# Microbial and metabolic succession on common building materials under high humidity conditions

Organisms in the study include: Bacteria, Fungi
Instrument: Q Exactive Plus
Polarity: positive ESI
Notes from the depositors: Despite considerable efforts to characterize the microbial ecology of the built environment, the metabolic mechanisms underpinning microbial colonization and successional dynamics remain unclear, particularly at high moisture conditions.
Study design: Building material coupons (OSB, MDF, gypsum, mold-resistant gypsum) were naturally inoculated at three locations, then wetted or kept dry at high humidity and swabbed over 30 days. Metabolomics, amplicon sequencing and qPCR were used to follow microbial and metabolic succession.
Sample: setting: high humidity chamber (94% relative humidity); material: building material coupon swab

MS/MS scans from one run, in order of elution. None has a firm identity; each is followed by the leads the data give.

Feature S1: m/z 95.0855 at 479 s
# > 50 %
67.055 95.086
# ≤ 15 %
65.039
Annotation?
Composition C7H11+; not identified further. This scan alone may not settle the call. (p = 0.94).
Assigned peaks: m/z 95.086 precursor; m/z 67.055 C5H7+; m/z 65.039 C5H5+

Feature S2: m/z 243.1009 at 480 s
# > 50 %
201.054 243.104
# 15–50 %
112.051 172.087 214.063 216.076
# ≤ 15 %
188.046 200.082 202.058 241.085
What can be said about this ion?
Ion C15H15O3+, likely [M+H]+ of C15H14O3; structure open. (p = 0.82).
Assigned peaks: m/z 214.063 C13H10O3+•; m/z 201.054 C12H9O3+; m/z 200.082 C13H12O2+•; m/z 188.046 C11H8O3+•
Ranked candidates for C15H14O3 [M+H]+: Salpriolactone, Cc1ccc2cc(C(C)C)c(O)c3c2c1C(=O)O3 (0.34); other (0.66)

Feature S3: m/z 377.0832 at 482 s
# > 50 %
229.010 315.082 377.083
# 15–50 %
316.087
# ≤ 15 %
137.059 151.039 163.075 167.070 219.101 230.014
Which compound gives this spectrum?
Ion C16H18NaO9+, likely [M+Na]+ of C16H18O9; structure open. (p = 0.80).
Assigned peaks: m/z 377.083 precursor; m/z 315.082 C15H16NaO6+; m/z 229.010 C10H6NaO5+; m/z 219.101 C13H15O3+; m/z 167.070 C9H11O3+; m/z 163.075 C10H11O2+; m/z 151.039 C8H7O3+; m/z 137.059 C8H9O2+
Ranked candidates for C16H18O9 [M+Na]+: C=C(Oc1cc(C(=O)OCCC(C)(O)CC(=O)O)ccc1O)C(=O)O (0.13); other (0.87)

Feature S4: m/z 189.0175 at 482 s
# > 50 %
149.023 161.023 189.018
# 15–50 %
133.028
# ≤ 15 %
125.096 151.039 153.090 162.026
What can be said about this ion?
Tentative composition C10H5O4+. (p = 0.58).
Assigned peaks: m/z 189.018 precursor; m/z 161.023 C9H5O3+; m/z 133.028 C8H5O2+

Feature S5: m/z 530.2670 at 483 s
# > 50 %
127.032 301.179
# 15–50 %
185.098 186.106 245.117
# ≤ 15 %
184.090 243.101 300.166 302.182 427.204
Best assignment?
Candidate ion formulas, none certain: C28H40N3O5S+ (score 0.09, explains 100%). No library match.

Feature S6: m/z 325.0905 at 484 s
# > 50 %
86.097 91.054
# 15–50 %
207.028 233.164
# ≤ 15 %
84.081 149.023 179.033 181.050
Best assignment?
Small ions: 91.054 C7H7+, 86.097 C5H12N+, 84.081 C5H10N+. Commonly read as 91.054 (benzyl or tropylium), 86.097 (leucine or isoleucine immonium), though other structures fit. No formula scored well. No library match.

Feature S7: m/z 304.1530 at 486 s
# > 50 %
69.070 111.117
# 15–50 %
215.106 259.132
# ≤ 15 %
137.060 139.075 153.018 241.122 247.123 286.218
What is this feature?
Tentative composition C17H22NO4+. (p = 0.89).
Assigned peaks: m/z 259.132 C16H19O3+; m/z 241.122 C16H17O2+; m/z 215.106 C14H15O2+; m/z 153.018 C7H5O4+; m/z 139.075 C8H11O2+; m/z 137.060 C8H9O2+; m/z 111.117 C8H15+; m/z 69.070 C5H9+

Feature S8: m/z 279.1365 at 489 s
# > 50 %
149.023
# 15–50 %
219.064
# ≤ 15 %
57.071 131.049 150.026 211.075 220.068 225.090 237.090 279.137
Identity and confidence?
Composition C19H19O2+; not identified further. Another ion of the same compound would help confirm this. Some main peaks are unassigned, so the spectrum may be mixed.

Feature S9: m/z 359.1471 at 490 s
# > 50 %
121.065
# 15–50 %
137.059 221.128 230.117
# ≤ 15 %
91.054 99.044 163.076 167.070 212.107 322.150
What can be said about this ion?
Tentative composition C20H23O6+. (p = 0.76).
Assigned peaks: m/z 167.070 C9H11O3+; m/z 163.076 C10H11O2+; m/z 137.059 C8H9O2+; m/z 121.065 C8H9O+; m/z 99.044 C5H7O2+; m/z 91.054 C7H7+
Ranked candidates for C20H22O6 [M+H]+: COc1cc2c(c(OC)c1OC)C(=O)C(Cc1ccc(O)c(C)c1)CO2 (0.09); COc1cc2c(c(OC)c1OC)C(=O)C(Cc1ccc(C)c(O)c1)CO2 (0.05); other (0.86)

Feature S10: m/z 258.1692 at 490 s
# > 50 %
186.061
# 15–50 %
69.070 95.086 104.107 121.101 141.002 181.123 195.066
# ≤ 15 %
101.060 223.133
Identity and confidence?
Tentative composition C13H24NO4+.

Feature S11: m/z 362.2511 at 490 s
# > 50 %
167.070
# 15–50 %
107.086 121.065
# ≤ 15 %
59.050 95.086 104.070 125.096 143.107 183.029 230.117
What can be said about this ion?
Small ions: 107.086 C8H11+, 104.070 C4H10NO2+, 95.086 C7H11+, 59.050 C3H7O+. Candidate ion formulas, none certain: C18H36NO6+ (score 0.34, explains 84%). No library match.

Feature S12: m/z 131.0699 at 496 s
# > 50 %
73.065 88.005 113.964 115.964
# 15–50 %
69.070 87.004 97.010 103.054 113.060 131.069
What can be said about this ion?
Ion C6H11O3+, likely [M+H]+ of C6H10O3; structure open. Some main peaks are unassigned, so the spectrum may be mixed.

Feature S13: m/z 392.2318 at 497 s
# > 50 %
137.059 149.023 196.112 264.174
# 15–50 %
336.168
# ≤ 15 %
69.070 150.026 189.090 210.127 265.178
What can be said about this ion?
Ion C24H30N3O2+, likely [M+H]+ of C24H29N3O2; structure open. (p = 0.81).
Assigned peaks: m/z 264.174 C19H22N+; m/z 210.127 C15H16N+; m/z 196.112 C14H14N+; m/z 189.090 C12H13O2+; m/z 137.059 C8H9O2+; m/z 69.070 C5H9+

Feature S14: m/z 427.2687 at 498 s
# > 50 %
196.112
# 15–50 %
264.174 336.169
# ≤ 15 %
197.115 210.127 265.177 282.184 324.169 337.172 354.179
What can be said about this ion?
Candidate ion formulas, none certain: C24H35N4O3+ (score 0.13, explains 85%). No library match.

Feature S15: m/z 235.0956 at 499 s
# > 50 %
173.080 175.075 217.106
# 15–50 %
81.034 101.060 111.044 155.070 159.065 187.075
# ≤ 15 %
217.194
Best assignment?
Ion C13H15O4+, likely [M+H]+ of C13H14O4; structure open. (p = 0.92).
Assigned peaks: m/z 187.075 C12H11O2+; m/z 175.075 C11H11O2+; m/z 159.065 C7H11O4+; m/z 155.070 C8H11O3+; m/z 111.044 C6H7O2+; m/z 101.060 C5H9O2+; m/z 81.034 C5H5O+

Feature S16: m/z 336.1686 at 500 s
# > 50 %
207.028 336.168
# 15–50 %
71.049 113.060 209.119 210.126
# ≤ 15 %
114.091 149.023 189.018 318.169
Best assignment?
Tentative composition C20H22N3O2+. May be an in-source fragment.

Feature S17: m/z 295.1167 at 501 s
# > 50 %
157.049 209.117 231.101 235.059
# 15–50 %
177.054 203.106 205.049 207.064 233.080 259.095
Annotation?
Likely 3-(2,4-dihydroxypentyl)-8-hydroxy-6-methoxyisochromen-1-one, COc1cc(O)c2c(=O)oc(CC(O)CC(C)O)cc2c1 or a close isomer (C15H18O6, [M+H]+). (p = 0.70).
Assigned peaks: m/z 259.095 C15H15O4+; m/z 235.059 C12H11O5+; m/z 233.080 C13H13O4+; m/z 231.101 C14H15O3+; m/z 209.117 C12H17O3+; m/z 207.064 C11H11O4+; m/z 205.049 C11H9O4+; m/z 203.106 C13H15O2+; m/z 177.054 C10H9O3+; m/z 157.049 C7H9O4+
Ranked candidates for C15H18O6 [M+H]+: 3-(2,4-dihydroxypentyl)-8-hydroxy-6-methoxyisochromen-1-one, COc1cc(O)c2c(=O)oc(CC(O)CC(C)O)cc2c1 (0.18); other (0.82)

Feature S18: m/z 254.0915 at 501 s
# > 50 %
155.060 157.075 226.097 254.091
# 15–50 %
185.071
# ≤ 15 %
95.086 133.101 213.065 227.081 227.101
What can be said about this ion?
Ion C14H12N3O2+, likely [M+H]+ of C14H11N3O2; structure open. (p = 0.88).
Assigned peaks: m/z 254.091 precursor; m/z 227.081 C13H11N2O2+; m/z 226.097 C13H12N3O+; m/z 213.065 C12H9N2O2+; m/z 185.071 C11H9N2O+; m/z 157.075 C10H9N2+; m/z 155.060 C10H7N2+
Ranked candidates for C14H11N3O2 [M+H]+: Cc1nc(O)c(C=C2C=Nc3ccccc32)[nH]c1=O (in silico) (0.23); other (0.77)

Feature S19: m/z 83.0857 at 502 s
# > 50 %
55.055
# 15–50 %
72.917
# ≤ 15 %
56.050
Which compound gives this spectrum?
Ion C6H11+, likely [M+H-H2O]+ of C6H12O; structure open. This scan alone may not settle the call. (p = 0.84).
Assigned peaks: m/z 55.055 C4H7+
Ranked candidates for C6H12O [M+H-H2O]+: 2-HEXEN-1-OL, CCCC=CCO (0.19); Cyclohexanol, OC1CCCCC1 (0.06); 1-hexen-3-ol, C=CC(O)CCC (0.05); other (0.70)

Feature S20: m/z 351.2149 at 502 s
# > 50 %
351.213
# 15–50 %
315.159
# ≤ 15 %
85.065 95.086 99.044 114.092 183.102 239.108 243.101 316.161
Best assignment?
Small ions: 114.092 C6H12NO+, 99.044 C5H7O2+, 95.086 C7H11+, 85.065 C5H9O+. No formula scored well. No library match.

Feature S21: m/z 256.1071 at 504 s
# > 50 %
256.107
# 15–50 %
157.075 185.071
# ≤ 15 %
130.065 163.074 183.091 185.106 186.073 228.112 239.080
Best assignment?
[M+H]+ of C14H13N3O2; best candidate, uncertain: 3-(1H-indol-3-ylmethylidene)-6-methylpiperazine-2,5-dione, CC1NC(=O)C(=Cc2c[nH]c3ccccc23)NC1=O. (p = 0.62).
Assigned peaks: m/z 256.107 precursor; m/z 228.112 C13H14N3O+; m/z 185.106 C12H13N2+; m/z 185.071 C11H9N2O+; m/z 183.091 C12H11N2+; m/z 163.074 C10H11O2+; m/z 157.075 C10H9N2+; m/z 130.065 C9H8N+
Ranked candidates for C14H13N3O2 [M+H]+: 3-(1H-indol-3-ylmethylidene)-6-methylpiperazine-2,5-dione, CC1NC(=O)C(=Cc2c[nH]c3ccccc23)NC1=O (0.62); CC12Cc3c([nH]c4ccccc34)CN1C(=O)NC2=O (0.04); other (0.34)

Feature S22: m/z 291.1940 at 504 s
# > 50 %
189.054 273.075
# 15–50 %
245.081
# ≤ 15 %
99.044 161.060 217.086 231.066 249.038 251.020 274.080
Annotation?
Tentative composition C18H27O3+. Another ion of the same compound would help confirm this. Some main peaks are unassigned, so the spectrum may be mixed.

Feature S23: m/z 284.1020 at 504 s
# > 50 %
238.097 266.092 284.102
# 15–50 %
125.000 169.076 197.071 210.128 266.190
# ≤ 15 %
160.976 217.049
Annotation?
Ion C15H14N3O3+, likely [M+H]+ of C15H13N3O3; structure open. (p = 0.84).
Assigned peaks: m/z 284.102 precursor; m/z 266.092 C15H12N3O2+; m/z 238.097 C14H12N3O+; m/z 217.049 C10H7N3O3+•; m/z 197.071 C12H9N2O+; m/z 169.076 C11H9N2+

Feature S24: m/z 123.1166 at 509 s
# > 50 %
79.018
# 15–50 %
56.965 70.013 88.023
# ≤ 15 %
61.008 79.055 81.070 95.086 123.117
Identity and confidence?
Tentative composition C9H15+. Some main peaks are unassigned, so the spectrum may be mixed.

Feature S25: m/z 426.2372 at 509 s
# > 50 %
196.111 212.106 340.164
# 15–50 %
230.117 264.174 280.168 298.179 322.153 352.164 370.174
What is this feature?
Mass differences fit C4H8 to 370.174. Candidate ion formulas, none certain: C24H32N3O4+ (score 0.53, explains 86%). Top candidate: [M+H]+ of C24H31N3O4. If C24H32N3O4+: fragments: 370.174 C20H24N3O4+, 352.164 C20H22N3O3+, 340.164 C19H22N3O3+, 298.179 C19H24NO2+, 280.168 C19H22NO+, 264.174 C19H22N+, 230.117 C14H16NO2+, 212.106 C14H14NO+, 196.111 C14H14N+. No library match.

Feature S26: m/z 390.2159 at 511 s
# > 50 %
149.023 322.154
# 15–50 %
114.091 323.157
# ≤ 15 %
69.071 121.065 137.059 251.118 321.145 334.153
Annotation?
Ion C24H28N3O2+, likely [M+H]+ of C24H27N3O2; structure open. This scan alone may not settle the call. (p = 0.71).
Assigned peaks: m/z 334.153 C20H20N3O2+; m/z 322.154 C19H20N3O2+; m/z 251.118 C16H15N2O+; m/z 137.059 C8H9O2+; m/z 121.065 C8H9O+; m/z 114.091 C6H12NO+; m/z 69.071 C5H9+

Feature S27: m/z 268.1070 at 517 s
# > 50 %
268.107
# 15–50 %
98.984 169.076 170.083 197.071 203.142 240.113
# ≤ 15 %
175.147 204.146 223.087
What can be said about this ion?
Tentative composition C15H14N3O2+. (p = 0.60).
Assigned peaks: m/z 268.107 precursor; m/z 240.113 C14H14N3O+; m/z 223.087 C14H11N2O+; m/z 197.071 C12H9N2O+; m/z 170.083 C11H10N2+•; m/z 169.076 C11H9N2+

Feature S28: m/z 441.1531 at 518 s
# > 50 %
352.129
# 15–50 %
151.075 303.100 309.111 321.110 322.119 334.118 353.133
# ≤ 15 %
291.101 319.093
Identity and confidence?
Mass differences fit C5H8O4 to 309.111. No formula scored well. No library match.

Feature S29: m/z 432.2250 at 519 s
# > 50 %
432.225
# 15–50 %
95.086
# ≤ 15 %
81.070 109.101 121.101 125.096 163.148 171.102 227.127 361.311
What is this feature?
Small ions: 171.102 C9H15O3+, 163.148 C12H19+, 125.096 C8H13O+, 121.101 C9H13+, 109.101 C8H13+, 95.086 C7H11+, 81.070 C6H9+. No formula scored well. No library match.

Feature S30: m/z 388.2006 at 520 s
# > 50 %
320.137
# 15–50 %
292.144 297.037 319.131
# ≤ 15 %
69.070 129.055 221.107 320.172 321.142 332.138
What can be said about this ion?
Ion C24H26N3O2+, likely [M+H]+ of C24H25N3O2; structure open.
